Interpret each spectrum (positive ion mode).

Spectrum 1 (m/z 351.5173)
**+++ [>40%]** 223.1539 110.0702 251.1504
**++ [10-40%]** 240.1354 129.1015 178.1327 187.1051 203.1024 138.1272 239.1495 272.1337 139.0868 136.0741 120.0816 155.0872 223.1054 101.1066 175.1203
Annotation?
Small ions: 138.1272 C9H16N+, 129.1015 C6H13N2O+, 101.1066 C5H13N2+. RT = 181 s

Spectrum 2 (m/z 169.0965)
**+++ [>40%]** 169.0968 [C8H13N2O2+ precursor] 98.0605 [C5H8NO+ (loss of C3H5NO)]
**++ [10-40%]** 154.0729 [C7H10N2O2+•] 141.1016 [C7H13N2O+ (loss of CO)] 152.0708 [C8H10NO2+ (loss of NH3)] 96.0811 [C6H10N+ (loss of C2H3NO2)] 124.0770
**+ [<10%]** 104.0510 99.0530 108.0824 167.0792 153.0681 125.1059 [C7H13N2+ (loss of CO2)] 139.0845 103.0528 151.0927 116.9644 153.0180
What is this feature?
Likely formula C8H12N2O2 ([M+H]+, ion C8H13N2O2+). A better scan would help confirm this. (p = 0.91). RT = 182 s.
Structure candidates for C8H12N2O2 [M+H]+, most likely first: Cyclo(-Ala-Pro), CC1N=C(O)C2CCCN2C1=O, p=47% | 3-methyl-6-propan-2-ylidenepiperazine-2,5-dione, CC(C)=C1NC(=O)C(C)NC1=O, p=8% | CC1C(=O)NC(=O)C2CCCN12, p=3% | not listed, p=42%

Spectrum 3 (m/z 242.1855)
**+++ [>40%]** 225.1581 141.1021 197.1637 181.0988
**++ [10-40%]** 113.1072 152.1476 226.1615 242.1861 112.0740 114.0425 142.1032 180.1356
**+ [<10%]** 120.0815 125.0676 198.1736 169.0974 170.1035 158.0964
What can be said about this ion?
Precursor loses NH3 to 225.1581, CH3NO to 197.1637. Ranked ion formulas (unconfirmed): C12H24N3O2+ (40% of fragment height). Top candidate: [M+H]+ of C12H23N3O2. Assuming C12H24N3O2+: fragments: 225.1581 C12H21N2O2+, 197.1637 C11H21N2O+, 169.0974 C8H13N2O2+, 141.1021 C7H13N2O+, 113.1072 C6H13N2+. RT = 186 s

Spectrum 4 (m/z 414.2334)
**+++ [>40%]** 155.0817 [C7H11N2O2+] 147.0761 [C5H11N2O3+]
**++ [10-40%]** 130.0492 [C5H8NO3+] 286.1518 [C13H22N2O5+•] 268.1637 [C13H22N3O3+] 127.0850 244.1302 143.1172 [C7H15N2O+] 414.2358 [C18H32N5O6+ precursor] 260.1592 [C11H22N3O4+] 240.1699 [C12H22N3O2+]
**+ [<10%]** 156.0831 268.1335 171.0782 110.0710 [C5H8N3+] 253.1153 317.1841 166.0913
Annotation?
Tentatively CC(C)CC(NC(=O)CNC(=O)C1CCCN1)C(=O)NC(CCC(N)=O)C(=O)O or a related isomer (C18H31N5O6, [M+H]+). (p = 0.51). RT = 189 s.
Structure candidates for C18H31N5O6 [M+H]+, most likely first: CC(C)CC(NC(=O)CNC(=O)C1CCCN1)C(=O)NC(CCC(N)=O)C(=O)O, p=19% | CCC(C)C(NC(=O)CNC(=O)C1CCCN1)C(=O)NC(CCC(N)=O)C(=O)O (in silico), p=5% | not listed, p=76%

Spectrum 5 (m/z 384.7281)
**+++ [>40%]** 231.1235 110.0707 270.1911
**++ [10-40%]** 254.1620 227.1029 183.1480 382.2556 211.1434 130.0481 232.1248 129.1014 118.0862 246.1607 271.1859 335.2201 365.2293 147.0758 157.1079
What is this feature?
Small ions: 157.1079 C6H13N4O+, 147.0758 C5H11N2O3+, 129.1014 C6H13N2O+, 118.0862 C5H12NO2+, 110.0707 C5H8N3+. Commonly read as 110.0707 (histidine immonium), though other structures fit. RT = 189 s

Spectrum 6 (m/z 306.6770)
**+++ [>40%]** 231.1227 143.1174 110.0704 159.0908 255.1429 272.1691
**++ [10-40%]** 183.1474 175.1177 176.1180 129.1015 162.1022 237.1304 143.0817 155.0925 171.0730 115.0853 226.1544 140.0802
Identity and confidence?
Unassigned. RT = 191 s

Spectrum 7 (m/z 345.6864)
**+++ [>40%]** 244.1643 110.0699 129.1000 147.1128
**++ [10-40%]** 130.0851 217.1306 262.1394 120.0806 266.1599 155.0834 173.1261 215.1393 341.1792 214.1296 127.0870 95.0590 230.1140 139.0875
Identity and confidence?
Small ions: 120.0806 C8H10N+. Commonly read as 120.0806 (phenylalanine immonium), though other structures fit. RT = 194 s

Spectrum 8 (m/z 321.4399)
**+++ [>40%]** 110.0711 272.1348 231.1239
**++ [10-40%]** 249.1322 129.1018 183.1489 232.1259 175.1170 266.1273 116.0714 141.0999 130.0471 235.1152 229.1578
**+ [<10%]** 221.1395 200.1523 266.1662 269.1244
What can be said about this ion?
Small ions: 110.0711 C5H8N3+. Commonly read as 110.0711 (histidine immonium), though other structures fit. RT = 195 s

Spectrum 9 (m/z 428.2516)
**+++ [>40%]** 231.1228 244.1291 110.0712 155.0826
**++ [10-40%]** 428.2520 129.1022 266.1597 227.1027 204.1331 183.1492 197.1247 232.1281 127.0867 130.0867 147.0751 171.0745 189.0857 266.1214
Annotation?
Small ions: 129.1022 C6H13N2O+, 110.0712 C5H8N3+. Commonly read as 110.0712 (histidine immonium), though other structures fit. RT = 196 s

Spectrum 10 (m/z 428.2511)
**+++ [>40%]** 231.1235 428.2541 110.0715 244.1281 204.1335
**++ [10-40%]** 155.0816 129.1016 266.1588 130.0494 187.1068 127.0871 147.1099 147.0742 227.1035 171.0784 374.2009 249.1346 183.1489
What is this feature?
Small ions: 130.0494 C5H8NO3+, 129.1016 C6H13N2O+. RT = 197 s

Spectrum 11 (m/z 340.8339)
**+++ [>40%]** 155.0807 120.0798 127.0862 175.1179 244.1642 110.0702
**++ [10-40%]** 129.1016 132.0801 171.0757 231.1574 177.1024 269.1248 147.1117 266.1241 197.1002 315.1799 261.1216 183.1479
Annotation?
Small ions: 132.0801 C9H10N+, 129.1016 C6H13N2O+, 127.0862 C6H11N2O+, 120.0798 C8H10N+. Commonly read as 120.0798 (phenylalanine immonium), though other structures fit. RT = 198 s

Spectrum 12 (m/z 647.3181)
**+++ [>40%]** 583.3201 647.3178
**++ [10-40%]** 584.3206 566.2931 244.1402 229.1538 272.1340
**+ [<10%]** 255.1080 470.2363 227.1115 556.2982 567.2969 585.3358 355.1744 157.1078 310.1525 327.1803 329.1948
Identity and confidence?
Tentative composition C26H47N8O9S+. RT = 199 s

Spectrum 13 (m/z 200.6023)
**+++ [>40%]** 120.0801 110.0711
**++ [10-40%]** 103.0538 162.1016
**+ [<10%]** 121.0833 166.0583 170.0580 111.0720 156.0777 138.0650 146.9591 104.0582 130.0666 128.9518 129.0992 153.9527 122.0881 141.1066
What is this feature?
Unknown. RT = 202 s

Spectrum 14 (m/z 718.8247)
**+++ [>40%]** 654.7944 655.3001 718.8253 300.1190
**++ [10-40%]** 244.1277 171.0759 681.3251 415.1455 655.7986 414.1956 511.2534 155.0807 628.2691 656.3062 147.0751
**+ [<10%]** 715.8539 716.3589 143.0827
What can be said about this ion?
Small ions: 171.0759 C7H11N2O3+, 155.0807 C7H11N2O2+. RT = 204 s

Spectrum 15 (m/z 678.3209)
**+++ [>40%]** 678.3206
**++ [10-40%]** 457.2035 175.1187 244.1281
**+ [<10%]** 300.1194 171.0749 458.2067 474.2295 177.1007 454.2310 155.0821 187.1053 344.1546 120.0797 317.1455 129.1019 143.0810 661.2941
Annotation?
Precursor loses NH3 to 661.2941. Small ions: 143.0810 C6H11N2O2+, 129.1019 C6H13N2O+. RT = 212 s

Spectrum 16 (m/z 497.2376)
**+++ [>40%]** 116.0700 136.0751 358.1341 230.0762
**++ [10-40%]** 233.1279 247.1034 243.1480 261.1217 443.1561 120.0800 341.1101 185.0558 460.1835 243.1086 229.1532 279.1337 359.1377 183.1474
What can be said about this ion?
Small ions: 136.0751 C8H10NO+, 120.0800 C8H10N+, 116.0700 C5H10NO2+. Commonly read as 136.0751 (tyrosine immonium), though other structures fit. RT = 311 s

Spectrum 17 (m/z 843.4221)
**+++ [>40%]** 843.4223 [C38H60N8NaO12+ precursor]
**+ [<10%]** 744.3543 [C35H50N7O11+ (loss of C3H10NNaO)] 603.3466 215.1383 [C10H19N2O3+] 437.2023 745.3573 604.3527 438.2048 169.1324 [C9H17N2O+] 409.2065 504.2779 245.1139 608.3133 272.1601 338.1332 385.2416 551.2883 550.2888 [C31H40N3O6+]
Which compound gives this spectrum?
Likely formula C38H60N8O12 ([M+Na]+, ion C38H60N8NaO12+). Another ion of the same compound would help confirm this. (p = 0.72). RT = 330 s

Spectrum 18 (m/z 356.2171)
**+++ [>40%]** 197.1281 [C10H17N2O2+] 243.1693 [C12H23N2O3+] 154.1582 [C10H20N+]
**++ [10-40%]** 129.0653 [C5H9N2O2+] 197.1636 [C11H21N2O+] 211.1803 [C12H23N2O+] 132.1016 [C6H14NO2+] 198.1326
**+ [<10%]** 155.1617 98.0969 [C6H12N+] 244.1712 239.1753 [C13H23N2O2+] 169.1344 199.0843 198.1674 212.1843 152.1065 229.1532
What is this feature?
Tentative composition C17H30N3O5+. (p = 0.66). RT = 335 s

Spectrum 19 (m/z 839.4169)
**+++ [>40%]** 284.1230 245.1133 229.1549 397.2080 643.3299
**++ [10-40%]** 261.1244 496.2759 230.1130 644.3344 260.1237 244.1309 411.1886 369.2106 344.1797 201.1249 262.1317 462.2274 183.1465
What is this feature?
No annotation. RT = 339 s

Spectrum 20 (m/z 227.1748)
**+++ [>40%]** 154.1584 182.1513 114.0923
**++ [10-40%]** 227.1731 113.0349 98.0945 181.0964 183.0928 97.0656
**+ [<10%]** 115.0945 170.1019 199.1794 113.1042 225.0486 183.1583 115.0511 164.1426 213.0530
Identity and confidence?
Tentative composition C12H23N2O2+. The call may need more than this one scan. RT = 343 s

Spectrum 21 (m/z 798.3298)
**+++ [>40%]** 798.3290 [C35H49N7NaO13+ precursor]
**++ [10-40%]** 459.1852
**+ [<10%]** 203.1031 711.2964 [C34H43N6O11+ (loss of CH6NNaO2)] 411.1873 780.3142 [C35H47N7NaO12+ (loss of H2O)] 460.1855 340.1505 784.2830 712.3007 230.1128 [C9H16N3O4+] 412.1886 736.3221 473.2705 383.1916 204.1046 372.1501 [C14H22N5O7+] 781.3214
Annotation?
Tentative composition C35H49N7NaO13+. (p = 0.51). RT = 345 s

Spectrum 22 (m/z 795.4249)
**+++ [>40%]** 230.1128 [C9H16N3O4+] 467.2491
**++ [10-40%]** 354.1649 439.2537 566.3171 [C27H44N5O8+] 203.1023 468.2524 225.1222 [C11H17N2O3+]
**+ [<10%]** 231.1160 329.1810 411.1870 355.1680 440.2576 197.1277 [C10H17N2O2+] 459.1845 213.0849 340.1493 567.3193
What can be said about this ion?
Likely formula C36H58N8O12 ([M+H]+, ion C36H59N8O12+). (p = 0.79). RT = 348 s.
Structure candidates for C36H58N8O12 [M+H]+, most likely first: CCC(C)C(NC(=O)C(CCC(=O)O)NC(=O)C(CC(C)C)NC(=O)C1CCC(=O)N1)C(=O)NC(C(=O)N1CCCC1C(=O)NC(CC(N)=O)C(=O)O)C(C)C (in silico), p=8% | CCC(C)C(NC(=O)C1CCC(=O)N1)C(=O)NC(CCC(=O)O)C(=O)NC(C(=O)NC(C(=O)N1CCCC1C(=O)NC(CC(N)=O)C(=O)O)C(C)C)C(C)CC (in silico), p=3% | not listed, p=89%

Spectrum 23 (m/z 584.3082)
**+++ [>40%]** 229.1539 [C11H21N2O3+]
**++ [10-40%]** 360.1906 [C19H26N3O4+] 263.1384 [C14H19N2O3+] 120.0800 [C8H10N+] 230.1565 183.1476 581.2741 468.1946
**+ [<10%]** 217.1302 245.1254 361.1968 197.1628 376.2238 181.0966 [C9H13N2O2+] 183.0762 [C8H11N2O3+] 209.0914 [C10H13N2O3+] 137.0686 264.1410
Identity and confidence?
Tentative composition C30H42N5O7+. (p = 0.64). RT = 353 s

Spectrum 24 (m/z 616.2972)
**+++ [>40%]** 229.1533 [C11H21N2O3+]
**++ [10-40%]** 120.0799 [C8H10N+] 230.1551
**+ [<10%]** 183.1478 [C10H19N2O+] 376.2219 217.1324 213.0871 241.0782
Identity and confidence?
Likely formula C30H41N5O9 ([M+H]+, ion C30H42N5O9+). (p = 0.82). RT = 354 s.
Structure candidates for C30H41N5O9 [M+H]+, most likely first: CCC(C)C(NC(=O)C1CCCN1C(=O)C(Cc1ccccc1)NC(=O)C(CCC(=O)O)NC(=O)C1CCC(=O)N1)C(=O)O (in silico), p=7% | CC(C)CC(NC(=O)C1CCCN1C(=O)C(Cc1ccccc1)NC(=O)C(CCC(=O)O)NC(=O)C1CCC(=O)N1)C(=O)O (in silico), p=4% | not listed, p=89%

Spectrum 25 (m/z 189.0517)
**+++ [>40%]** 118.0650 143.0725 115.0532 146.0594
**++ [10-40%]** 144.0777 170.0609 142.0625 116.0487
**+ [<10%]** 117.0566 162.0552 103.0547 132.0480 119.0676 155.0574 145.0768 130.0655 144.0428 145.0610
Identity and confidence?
Small ions: 116.0487 C8H6N+, 115.0532 C9H7+. RT = 354 s

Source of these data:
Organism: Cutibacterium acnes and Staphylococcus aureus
MS platform: maXis
Sample metadata: medium: BHI liquid medium; treatment: coculture; strain: KPA171202 and JE2; setting: anaerobic culture; method: C18 reversed phase, ESI positive, maXis Q-TOF; material: culture supernatant XAD16 extract
Study: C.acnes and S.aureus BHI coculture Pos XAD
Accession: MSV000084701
